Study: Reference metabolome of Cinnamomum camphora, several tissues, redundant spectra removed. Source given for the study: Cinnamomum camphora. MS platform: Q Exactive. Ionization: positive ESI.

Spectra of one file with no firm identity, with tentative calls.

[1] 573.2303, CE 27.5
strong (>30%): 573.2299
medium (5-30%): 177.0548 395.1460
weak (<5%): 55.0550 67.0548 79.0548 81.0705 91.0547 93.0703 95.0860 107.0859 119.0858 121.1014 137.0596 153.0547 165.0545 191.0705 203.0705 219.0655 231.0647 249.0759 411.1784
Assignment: Tentative composition C28H38NaO11+.
Assigned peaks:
573.2299 precursor
411.1784 C22H28NaO6+
395.1460 C21H24NaO6+
249.0759 C13H13O5+
231.0647 C13H11O4+
219.0655 C12H11O4+
203.0705 C12H11O3+
191.0705 C11H11O3+
177.0548 C10H9O3+
165.0545 C9H9O3+
153.0547 C8H9O3+
137.0596 C8H9O2+
121.1014 C9H13+
119.0858 C9H11+
107.0859 C8H11+
95.0860 C7H11+
93.0703 C7H9+
91.0547 C7H7+
81.0705 C6H9+
79.0548 C6H7+
67.0548 C5H7+
55.0550 C4H7+

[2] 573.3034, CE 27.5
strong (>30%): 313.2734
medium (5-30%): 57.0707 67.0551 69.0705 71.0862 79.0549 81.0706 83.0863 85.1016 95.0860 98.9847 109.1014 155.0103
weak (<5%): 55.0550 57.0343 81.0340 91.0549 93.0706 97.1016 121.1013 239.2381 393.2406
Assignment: Probably LPI 16:0, C25H49O12P, as [M+H]+.
Assigned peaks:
313.2734 C19H37O3+
239.2381 C16H31O+
155.0103 C3H8O5P+
121.1013 C9H13+
109.1014 C8H13+
98.9847 H4O4P+
95.0860 C7H11+
93.0706 C7H9+
85.1016 C6H13+
83.0863 C6H11+
81.0706 C6H9+
79.0549 C6H7+
71.0862 C5H11+
69.0705 C5H9+
67.0551 C5H7+
57.0707 C4H9+
57.0343 C3H5O+

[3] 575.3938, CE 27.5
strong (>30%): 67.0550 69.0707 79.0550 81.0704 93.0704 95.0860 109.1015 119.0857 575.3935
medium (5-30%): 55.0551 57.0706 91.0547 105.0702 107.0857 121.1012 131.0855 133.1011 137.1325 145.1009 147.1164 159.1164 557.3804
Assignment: By mass alone: 159.1164 C12H15+, 147.1164 C11H15+, 145.1009 C11H13+, 137.1325 C10H17+, 133.1011 C10H13+, 131.0855 C10H11+, 121.1012 C9H13+, 119.0857 C9H11+, 109.1015 C8H13+, 107.0857 C8H11+, 105.0702 C8H9+, 95.0860 C7H11+, 93.0704 C7H9+, 91.0547 C7H7+, 81.0704 C6H9+. Formula: undetermined. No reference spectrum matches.

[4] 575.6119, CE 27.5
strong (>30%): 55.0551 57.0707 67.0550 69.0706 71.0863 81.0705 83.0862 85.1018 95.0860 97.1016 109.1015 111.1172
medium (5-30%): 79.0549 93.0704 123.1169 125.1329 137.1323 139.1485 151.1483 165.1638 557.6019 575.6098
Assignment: Tentative composition C40H79O+.
Assigned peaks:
575.6098 precursor
557.6019 C40H77+ (H2O lost)
165.1638 C12H21+
151.1483 C11H19+
139.1485 C10H19+
137.1323 C10H17+
125.1329 C9H17+
123.1169 C9H15+
111.1172 C8H15+
109.1015 C8H13+
97.1016 C7H13+
95.0860 C7H11+
93.0704 C7H9+
85.1018 C6H13+
83.0862 C6H11+
81.0705 C6H9+
79.0549 C6H7+
71.0863 C5H11+
69.0706 C5H9+
67.0550 C5H7+
57.0707 C4H9+
55.0551 C4H7+

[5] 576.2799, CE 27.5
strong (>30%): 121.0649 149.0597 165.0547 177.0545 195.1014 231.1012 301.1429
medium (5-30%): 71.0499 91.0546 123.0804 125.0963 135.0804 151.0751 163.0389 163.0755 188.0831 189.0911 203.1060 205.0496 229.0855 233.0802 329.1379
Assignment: Tentative composition C30H42NO10+.
Assigned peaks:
329.1379 C19H21O5+
301.1429 C18H21O4+
233.0802 C13H13O4+
231.1012 C14H15O3+
229.0855 C14H13O3+
205.0496 C11H9O4+
203.1060 C13H15O2+
195.1014 C11H15O3+
189.0911 C12H13O2+
188.0831 C12H12O2+•
177.0545 C10H9O3+
165.0547 C9H9O3+
163.0755 C10H11O2+
163.0389 C9H7O3+
151.0751 C9H11O2+
149.0597 C9H9O2+
135.0804 C9H11O+
125.0963 C8H13O+
123.0804 C8H11O+
121.0649 C8H9O+
91.0546 C7H7+
71.0499 C4H7O+

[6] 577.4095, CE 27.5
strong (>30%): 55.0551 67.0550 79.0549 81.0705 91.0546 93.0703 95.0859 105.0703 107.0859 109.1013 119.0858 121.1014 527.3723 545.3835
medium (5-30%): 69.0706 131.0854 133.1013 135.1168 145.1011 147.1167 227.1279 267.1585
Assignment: C34H57O7+; most likely C34H56O7 as [M+H]+. No structure assigned.
Assigned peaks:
545.3835 C33H53O6+ (CH4O lost)
527.3723 C33H51O5+ (CH6O2 lost)
267.1585 C15H23O4+
227.1279 C12H19O4+
147.1167 C11H15+
145.1011 C11H13+
135.1168 C10H15+
133.1013 C10H13+
131.0854 C10H11+
121.1014 C9H13+
119.0858 C9H11+
109.1013 C8H13+
107.0859 C8H11+
105.0703 C8H9+
95.0859 C7H11+
93.0703 C7H9+
91.0546 C7H7+
81.0705 C6H9+
79.0549 C6H7+
69.0706 C5H9+
67.0550 C5H7+
55.0551 C4H7+

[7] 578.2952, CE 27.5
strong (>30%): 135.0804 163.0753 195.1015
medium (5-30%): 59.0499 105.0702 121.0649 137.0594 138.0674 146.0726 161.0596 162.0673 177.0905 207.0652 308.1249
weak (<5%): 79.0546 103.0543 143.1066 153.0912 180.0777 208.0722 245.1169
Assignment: Tentative formulas, best first: C30H44NO10+, score 0.82. Assuming C30H44NO10+: fragments: 245.1169 C15H17O3+, 207.0652 C11H11O4+, 195.1015 C11H15O3+, 177.0905 C11H13O2+, 163.0753 C10H11O2+, 161.0596 C10H9O2+, 153.0912 C9H13O2+, 137.0594 C8H9O2+, 135.0804 C9H11O+, 121.0649 C8H9O+, 105.0702 C8H9+, 59.0499 C3H7O+. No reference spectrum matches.

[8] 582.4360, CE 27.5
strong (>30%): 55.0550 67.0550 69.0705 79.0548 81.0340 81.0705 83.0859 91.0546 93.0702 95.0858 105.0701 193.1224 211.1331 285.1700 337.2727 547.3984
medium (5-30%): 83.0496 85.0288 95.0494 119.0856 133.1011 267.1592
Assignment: Ion formula C33H60NO7+; adduct and structure open.
Assigned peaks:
547.3984 C33H55O6+ (H2O + NH3 lost)
285.1700 C15H25O5+
267.1592 C15H23O4+
211.1331 C12H19O3+
193.1224 C12H17O2+
133.1011 C10H13+
119.0856 C9H11+
105.0701 C8H9+
95.0858 C7H11+
95.0494 C6H7O+
93.0702 C7H9+
91.0546 C7H7+
85.0288 C4H5O2+
83.0859 C6H11+
83.0496 C5H7O+
81.0705 C6H9+
81.0340 C5H5O+
79.0548 C6H7+
69.0705 C5H9+
67.0550 C5H7+
55.0550 C4H7+

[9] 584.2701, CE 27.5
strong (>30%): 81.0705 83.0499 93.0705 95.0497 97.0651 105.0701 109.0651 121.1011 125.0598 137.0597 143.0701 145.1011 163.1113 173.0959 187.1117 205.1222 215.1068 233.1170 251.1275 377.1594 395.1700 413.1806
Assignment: Tentative composition C28H42NO12+.
Assigned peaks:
413.1806 C20H29O9+
395.1700 C20H27O8+
377.1594 C20H25O7+
251.1275 C14H19O4+
233.1170 C14H17O3+
215.1068 C14H15O2+
205.1222 C13H17O2+
187.1117 C13H15O+
173.0959 C12H13O+
163.1113 C11H15O+
145.1011 C11H13+
143.0701 C7H11O3+
137.0597 C8H9O2+
125.0598 C7H9O2+
121.1011 C9H13+
109.0651 C7H9O+
105.0701 C8H9+
97.0651 C6H9O+
95.0497 C6H7O+
93.0705 C7H9+
83.0499 C5H7O+
81.0705 C6H9+

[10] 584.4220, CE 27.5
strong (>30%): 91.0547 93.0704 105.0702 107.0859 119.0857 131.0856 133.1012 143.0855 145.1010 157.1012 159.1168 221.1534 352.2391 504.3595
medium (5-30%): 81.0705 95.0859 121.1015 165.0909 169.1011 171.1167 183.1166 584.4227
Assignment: By mass alone: 171.1167 C13H15+, 169.1011 C13H13+, 159.1168 C12H15+, 157.1012 C12H13+, 145.1010 C11H13+, 143.0855 C11H11+, 133.1012 C10H13+, 131.0856 C10H11+, 121.1015 C9H13+, 119.0857 C9H11+, 107.0859 C8H11+, 105.0702 C8H9+, 95.0859 C7H11+, 93.0704 C7H9+, 91.0547 C7H7+. Tentative formulas, best first: C36H59NO3P+, score 0.11. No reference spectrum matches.

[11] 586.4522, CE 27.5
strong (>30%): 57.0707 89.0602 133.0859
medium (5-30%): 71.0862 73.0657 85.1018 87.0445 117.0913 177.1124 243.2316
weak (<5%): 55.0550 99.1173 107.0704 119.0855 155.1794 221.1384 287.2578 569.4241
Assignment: [M+NH4]+ of C29H60O10; a weak lead is CCCCCCCCCCCOCCOCCOCCOCCOCCOCCOCCOCCOCCO or something close to it. Likely class: Organooxygen compounds.
Candidates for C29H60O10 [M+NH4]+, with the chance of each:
CCCCCCCCCCCOCCOCCOCCOCCOCCOCCOCCOCCOCCO: 62%
other: 38%
Assigned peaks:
287.2578 C17H35O3+
243.2316 C15H31O2+
177.1124 C8H17O4+
155.1794 C11H23+
133.0859 C6H13O3+
117.0913 C6H13O2+
99.1173 C7H15+
89.0602 C4H9O2+
87.0445 C4H7O2+
85.1018 C6H13+
73.0657 C4H9O+
71.0862 C5H11+
57.0707 C4H9+

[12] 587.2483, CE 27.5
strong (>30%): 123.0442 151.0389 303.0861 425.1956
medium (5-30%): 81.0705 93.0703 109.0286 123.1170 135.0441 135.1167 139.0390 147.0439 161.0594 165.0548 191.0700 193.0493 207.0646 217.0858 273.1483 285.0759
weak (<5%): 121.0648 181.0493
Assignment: C31H39O11+; most likely C31H38O11 as [M+H]+. No structure assigned.
Assigned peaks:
425.1956 C25H29O6+
303.0861 C16H15O6+
285.0759 C16H13O5+
273.1483 C17H21O3+
217.0858 C13H13O3+
207.0646 C11H11O4+
193.0493 C10H9O4+
191.0700 C11H11O3+
181.0493 C9H9O4+
165.0548 C9H9O3+
161.0594 C10H9O2+
151.0389 C8H7O3+
147.0439 C9H7O2+
139.0390 C7H7O3+
135.1167 C10H15+
135.0441 C8H7O2+
123.1170 C9H15+
123.0442 C7H7O2+
121.0648 C8H9O+
109.0286 C6H5O2+
93.0703 C7H9+
81.0705 C6H9+

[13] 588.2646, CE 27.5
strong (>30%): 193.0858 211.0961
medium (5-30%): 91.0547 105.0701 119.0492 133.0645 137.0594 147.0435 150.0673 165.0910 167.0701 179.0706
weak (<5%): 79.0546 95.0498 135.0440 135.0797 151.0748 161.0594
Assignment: [M+NH4]+ of C27H38O13; a weak lead is COc1cc(C(O)C(CO)Oc2c(OC)cc(CCCO)cc2OC)ccc1OC1OC(CO)C(O)C(O)C1O or something close to it. Likely class: Lignan glycosides.
Assigned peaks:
211.0961 C11H15O4+
193.0858 C11H13O3+
179.0706 C10H11O3+
167.0701 C9H11O3+
165.0910 C10H13O2+
147.0435 C9H7O2+
137.0594 C8H9O2+
135.0797 C9H11O+
133.0645 C9H9O+
119.0492 C8H7O+
105.0701 C8H9+
91.0547 C7H7+

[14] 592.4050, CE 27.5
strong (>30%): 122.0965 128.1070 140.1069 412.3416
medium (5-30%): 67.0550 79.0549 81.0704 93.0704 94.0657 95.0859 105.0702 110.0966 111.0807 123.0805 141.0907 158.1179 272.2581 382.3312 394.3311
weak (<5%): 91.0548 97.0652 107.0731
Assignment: Probably HexCer 24:1;O4, C30H57NO10, as [M+H]+.
Assigned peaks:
412.3416 C24H46NO4+
394.3311 C24H44NO3+
382.3312 C23H44NO3+
272.2581 C16H34NO2+
158.1179 C8H16NO2+
141.0907 C8H13O2+
140.1069 C8H14NO+
128.1070 C7H14NO+
123.0805 C8H11O+
122.0965 C8H12N+
111.0807 C7H11O+
110.0966 C7H12N+
105.0702 C8H9+
97.0652 C6H9O+
95.0859 C7H11+
94.0657 C6H8N+
93.0704 C7H9+
91.0548 C7H7+
81.0704 C6H9+
79.0549 C6H7+
67.0550 C5H7+

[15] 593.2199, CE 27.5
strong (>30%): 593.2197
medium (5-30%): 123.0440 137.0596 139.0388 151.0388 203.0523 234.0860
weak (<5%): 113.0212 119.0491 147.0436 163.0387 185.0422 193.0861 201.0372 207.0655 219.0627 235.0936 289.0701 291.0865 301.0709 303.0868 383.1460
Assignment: C27H38NaO13+; most likely C27H38O13 as [M+Na]+. No structure assigned.
Assigned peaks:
593.2197 precursor
383.1460 C20H24NaO6+
303.0868 C16H15O6+
301.0709 C16H13O6+
291.0865 C15H15O6+
289.0701 C15H13O6+
235.0936 C11H16NaO4+
234.0860 C11H15NaO4+•
219.0627 C10H12NaO4+
207.0655 C11H11O4+
203.0523 C6H12NaO6+
201.0372 C6H10NaO6+
193.0861 C11H13O3+
185.0422 C6H10NaO5+
163.0387 C9H7O3+
151.0388 C8H7O3+
147.0436 C9H7O2+
139.0388 C7H7O3+
137.0596 C8H9O2+
123.0440 C7H7O2+
119.0491 C8H7O+
113.0212 C3H6NaO3+
